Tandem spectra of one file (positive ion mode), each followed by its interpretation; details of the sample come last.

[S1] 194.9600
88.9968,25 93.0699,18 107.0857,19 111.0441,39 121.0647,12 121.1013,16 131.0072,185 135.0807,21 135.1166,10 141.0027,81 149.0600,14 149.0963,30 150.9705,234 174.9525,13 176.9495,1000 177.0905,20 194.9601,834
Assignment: Losses from the precursor: H2O to 176.9495, CO2 to 150.9705. Retention time: 0.4 min.

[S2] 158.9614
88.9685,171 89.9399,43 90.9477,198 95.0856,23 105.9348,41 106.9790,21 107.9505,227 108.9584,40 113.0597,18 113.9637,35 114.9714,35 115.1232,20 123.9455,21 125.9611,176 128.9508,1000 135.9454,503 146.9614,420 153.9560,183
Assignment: Reads as inorganic or metal-containing ion. Retention time: 0.5 min.

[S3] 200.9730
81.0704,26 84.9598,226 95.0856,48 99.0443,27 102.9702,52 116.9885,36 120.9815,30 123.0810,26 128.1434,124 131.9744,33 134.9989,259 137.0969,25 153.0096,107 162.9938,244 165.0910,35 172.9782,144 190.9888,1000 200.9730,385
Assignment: Likely calcium adduct ion: CaC8H3NO3+. Retention time: 0.6 min.

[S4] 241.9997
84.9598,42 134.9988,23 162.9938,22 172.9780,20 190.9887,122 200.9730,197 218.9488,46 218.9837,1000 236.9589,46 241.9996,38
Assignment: Reads as inorganic or metal-containing ion. Retention time: 0.6 min.

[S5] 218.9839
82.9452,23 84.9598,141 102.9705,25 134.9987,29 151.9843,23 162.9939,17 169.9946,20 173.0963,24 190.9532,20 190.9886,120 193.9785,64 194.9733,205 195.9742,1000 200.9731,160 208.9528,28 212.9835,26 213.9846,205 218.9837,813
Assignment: Reads as inorganic or metal-containing ion. Retention time: 0.6 min.

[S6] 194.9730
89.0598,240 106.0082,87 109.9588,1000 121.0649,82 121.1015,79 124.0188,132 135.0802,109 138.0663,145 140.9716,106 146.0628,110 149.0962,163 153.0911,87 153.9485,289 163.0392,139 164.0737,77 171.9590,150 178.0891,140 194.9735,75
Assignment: Reads as inorganic or metal-containing ion. This scan alone may not settle the call. Retention time: 0.6 min.

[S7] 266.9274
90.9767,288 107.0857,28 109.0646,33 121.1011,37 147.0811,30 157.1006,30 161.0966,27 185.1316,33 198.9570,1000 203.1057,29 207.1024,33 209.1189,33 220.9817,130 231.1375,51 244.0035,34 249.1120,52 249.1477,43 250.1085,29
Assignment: Reads as inorganic or metal-containing ion. This scan alone may not settle the call. Retention time: 0.6 min.

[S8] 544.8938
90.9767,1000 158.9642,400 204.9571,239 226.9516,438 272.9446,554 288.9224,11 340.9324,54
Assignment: Reads as inorganic or metal-containing ion. Retention time: 0.6 min.

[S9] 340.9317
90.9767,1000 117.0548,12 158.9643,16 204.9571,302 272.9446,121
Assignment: Reads as inorganic or metal-containing ion. Retention time: 0.6 min.

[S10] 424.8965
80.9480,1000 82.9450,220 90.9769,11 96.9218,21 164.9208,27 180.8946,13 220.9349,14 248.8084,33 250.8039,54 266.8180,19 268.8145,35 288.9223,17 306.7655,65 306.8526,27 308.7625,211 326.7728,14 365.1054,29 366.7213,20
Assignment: Reads as inorganic or metal-containing ion. Retention time: 0.6 min.

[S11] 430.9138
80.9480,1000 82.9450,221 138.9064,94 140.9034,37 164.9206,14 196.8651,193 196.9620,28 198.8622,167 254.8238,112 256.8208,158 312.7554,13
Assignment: Reads as inorganic or metal-containing ion. Retention time: 0.6 min.

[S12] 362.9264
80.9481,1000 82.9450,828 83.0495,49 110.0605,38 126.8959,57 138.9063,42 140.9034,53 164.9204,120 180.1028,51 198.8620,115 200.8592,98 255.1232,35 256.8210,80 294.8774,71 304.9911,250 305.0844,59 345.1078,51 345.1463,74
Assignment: Reads as inorganic or metal-containing ion. This scan alone may not settle the call. Retention time: 0.6 min.

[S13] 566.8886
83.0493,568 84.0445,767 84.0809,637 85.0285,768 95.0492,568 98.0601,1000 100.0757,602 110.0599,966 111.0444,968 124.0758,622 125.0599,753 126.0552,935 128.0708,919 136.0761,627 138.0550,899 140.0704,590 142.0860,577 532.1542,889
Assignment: Reads as inorganic or metal-containing ion. This scan alone may not settle the call. Retention time: 0.6 min.

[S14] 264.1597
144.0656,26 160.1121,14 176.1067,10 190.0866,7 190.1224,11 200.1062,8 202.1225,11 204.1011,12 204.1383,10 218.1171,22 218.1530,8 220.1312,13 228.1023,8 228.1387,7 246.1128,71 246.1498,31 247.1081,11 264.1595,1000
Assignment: The ion is C15H22NO3+. Retention time: 0.7 min.
Peak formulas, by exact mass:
  m/z 264.1595 C15H22NO3+ precursor
  m/z 246.1498 C15H20NO2+ loss of H2O
  m/z 228.1387 C15H18NO+ loss of 2 H2O
  m/z 218.1171 C13H16NO2+ loss of C2H6O
  m/z 204.1383 C13H18NO+ loss of C2H4O2
  m/z 204.1011 C12H14NO2+ loss of C3H8O
  m/z 202.1225 C13H16NO+ loss of C2H6O2
  m/z 200.1062 C13H14NO+ loss of C2H8O2
  m/z 190.1224 C12H16NO+ loss of C3H6O2
  m/z 190.0866 C11H12NO2+ loss of C4H10O
  m/z 176.1067 C11H14NO+ loss of C4H8O2
  m/z 160.1121 C11H14N+
  m/z 144.0656 C6H10NO3+

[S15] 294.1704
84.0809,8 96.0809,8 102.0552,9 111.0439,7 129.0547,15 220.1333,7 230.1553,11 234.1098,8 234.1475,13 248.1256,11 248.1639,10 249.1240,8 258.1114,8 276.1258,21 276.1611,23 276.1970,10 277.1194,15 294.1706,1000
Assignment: The ion is C16H24NO4+. This scan alone may not settle the call. Retention time: 0.7 min.

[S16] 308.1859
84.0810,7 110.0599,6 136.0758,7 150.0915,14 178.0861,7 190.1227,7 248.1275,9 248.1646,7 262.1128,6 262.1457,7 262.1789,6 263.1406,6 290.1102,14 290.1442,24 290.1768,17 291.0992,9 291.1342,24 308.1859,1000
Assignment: The ion is C17H26NO4+. This scan alone may not settle the call. Retention time: 0.7 min.

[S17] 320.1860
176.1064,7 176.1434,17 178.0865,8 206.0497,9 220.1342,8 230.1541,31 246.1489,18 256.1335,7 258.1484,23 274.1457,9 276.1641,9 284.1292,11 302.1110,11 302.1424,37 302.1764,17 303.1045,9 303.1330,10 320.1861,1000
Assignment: Ion formula probably C18H26NO4+. Retention time: 0.7 min.
Peak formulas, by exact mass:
  m/z 320.1861 C18H26NO4+ precursor
  m/z 258.1484 C16H20NO2+ loss of C2H6O2
  m/z 256.1335 C16H18NO2+ loss of C2H8O2
  m/z 246.1489 C15H20NO2+ loss of C3H6O2
  m/z 230.1541 C15H20NO+ loss of C3H6O3
  m/z 220.1342 C13H18NO2+
  m/z 178.0865 C10H12NO2+
  m/z 176.1434 C12H18N+
  m/z 176.1064 C11H14NO+

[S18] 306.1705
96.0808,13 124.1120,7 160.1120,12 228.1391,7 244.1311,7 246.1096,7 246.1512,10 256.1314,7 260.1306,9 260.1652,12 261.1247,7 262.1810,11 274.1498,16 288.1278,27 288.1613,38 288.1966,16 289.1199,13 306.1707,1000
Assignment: The ion is C17H24NO4+. This scan alone may not settle the call. Retention time: 0.7 min.

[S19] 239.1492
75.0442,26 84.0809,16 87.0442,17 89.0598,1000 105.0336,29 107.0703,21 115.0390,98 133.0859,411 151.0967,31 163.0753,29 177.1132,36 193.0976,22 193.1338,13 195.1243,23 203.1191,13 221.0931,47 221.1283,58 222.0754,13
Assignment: Likely pentaethylene glycol, OCCOCCOCCOCCOCCO (C10H22O6, [M+H]+). Likely class: Organooxygen compounds. Retention time: 0.7 min.
Candidates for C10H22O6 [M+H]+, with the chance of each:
  pentaethylene glycol, OCCOCCOCCOCCOCCO (85%)
  other (15%)
Peak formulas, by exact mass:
  m/z 133.0859 C6H13O3+ (*CCOCCOCCO)
  m/z 115.0390 C5H7O3+
  m/z 89.0598 C4H9O2+ (*CCOCCO)

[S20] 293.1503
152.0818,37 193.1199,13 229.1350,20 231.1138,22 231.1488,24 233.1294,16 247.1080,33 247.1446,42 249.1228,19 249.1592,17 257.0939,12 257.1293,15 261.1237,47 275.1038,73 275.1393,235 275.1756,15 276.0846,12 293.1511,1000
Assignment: Ion C15H21N2O4+, likely [M+H]+ of C15H20N2O4; structure open. This scan alone may not settle the call. Retention time: 0.7 min.
Peak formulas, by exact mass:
  m/z 293.1511 C15H21N2O4+ precursor
  m/z 275.1393 C15H19N2O3+ loss of H2O
  m/z 261.1237 C14H17N2O3+ loss of CH4O
  m/z 257.1293 C15H17N2O2+ loss of 2 H2O
  m/z 249.1592 C14H21N2O2+ loss of CO2
  m/z 249.1228 C13H17N2O3+ loss of C2H4O
  m/z 247.1446 C14H19N2O2+ loss of CH2O2
  m/z 247.1080 C13H15N2O3+ loss of C2H6O
  m/z 233.1294 C13H17N2O2+ loss of C2H4O2
  m/z 231.1488 C14H19N2O+ loss of CH2O3
  m/z 231.1138 C13H15N2O2+ loss of C2H6O2

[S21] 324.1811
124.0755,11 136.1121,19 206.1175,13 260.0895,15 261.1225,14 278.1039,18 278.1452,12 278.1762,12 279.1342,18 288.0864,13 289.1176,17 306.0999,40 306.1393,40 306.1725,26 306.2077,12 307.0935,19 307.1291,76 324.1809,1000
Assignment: Ion formula probably C17H26NO5+. This scan alone may not settle the call. Retention time: 0.7 min.

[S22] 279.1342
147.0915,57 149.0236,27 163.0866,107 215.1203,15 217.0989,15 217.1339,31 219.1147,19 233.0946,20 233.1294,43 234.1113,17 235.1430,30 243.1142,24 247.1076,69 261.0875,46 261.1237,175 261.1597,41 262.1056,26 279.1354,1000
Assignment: Ion C14H19N2O4+, likely [M+H]+ of C14H18N2O4; structure open. Retention time: 0.7 min.
Peak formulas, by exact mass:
  m/z 279.1354 C14H19N2O4+ precursor
  m/z 261.1237 C14H17N2O3+ loss of H2O
  m/z 247.1076 C13H15N2O3+ loss of CH4O
  m/z 233.1294 C13H17N2O2+ loss of CH2O2
  m/z 217.1339 C13H17N2O+ loss of CH2O3
  m/z 163.0866 C9H11N2O+
  m/z 149.0236 C8H5O3+
  m/z 147.0915 C9H11N2+

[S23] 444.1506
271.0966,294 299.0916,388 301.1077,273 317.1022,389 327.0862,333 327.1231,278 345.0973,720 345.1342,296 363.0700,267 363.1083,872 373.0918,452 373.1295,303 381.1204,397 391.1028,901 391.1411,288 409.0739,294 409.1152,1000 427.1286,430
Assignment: Ion C19H26NO11+, likely [M+NH4]+ of C19H22O11; structure open. Retention time: 0.7 min.
Peak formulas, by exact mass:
  m/z 391.1028 C19H19O9+ loss of 2 H2O + NH3
  m/z 373.0918 C19H17O8+ loss of H9NO3
  m/z 363.1083 C18H19O8+ loss of CH7NO3
  m/z 345.0973 C18H17O7+ loss of CH9NO4
  m/z 327.0862 C18H15O6+
  m/z 317.1022 C17H17O6+
  m/z 301.1077 C17H17O5+
  m/z 299.0916 C17H15O5+
  m/z 271.0966 C16H15O4+

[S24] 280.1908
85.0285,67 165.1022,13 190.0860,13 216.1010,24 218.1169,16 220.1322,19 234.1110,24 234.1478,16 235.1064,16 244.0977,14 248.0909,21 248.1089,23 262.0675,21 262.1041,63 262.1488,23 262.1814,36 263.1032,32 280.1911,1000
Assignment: Ion C16H26NO3+, likely [M+H]+ of C16H25NO3; structure open. Retention time: 0.7 min.

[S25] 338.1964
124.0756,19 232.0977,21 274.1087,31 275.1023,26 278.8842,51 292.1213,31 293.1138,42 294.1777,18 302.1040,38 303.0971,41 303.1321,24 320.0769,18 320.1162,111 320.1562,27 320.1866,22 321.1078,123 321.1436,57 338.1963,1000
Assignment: Ion formula probably C18H28NO5+. This scan alone may not settle the call. Retention time: 0.7 min.

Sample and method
Source given for the study: environmental samples
Mass spectrometer: Q Exactive
Study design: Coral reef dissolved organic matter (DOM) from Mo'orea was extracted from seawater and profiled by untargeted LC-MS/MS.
Method: Q Exactive LC-MS/MS, PPL extract
Material: seawater DOM (PPL extract)
Setting: coral reef, Mo'orea
Dataset: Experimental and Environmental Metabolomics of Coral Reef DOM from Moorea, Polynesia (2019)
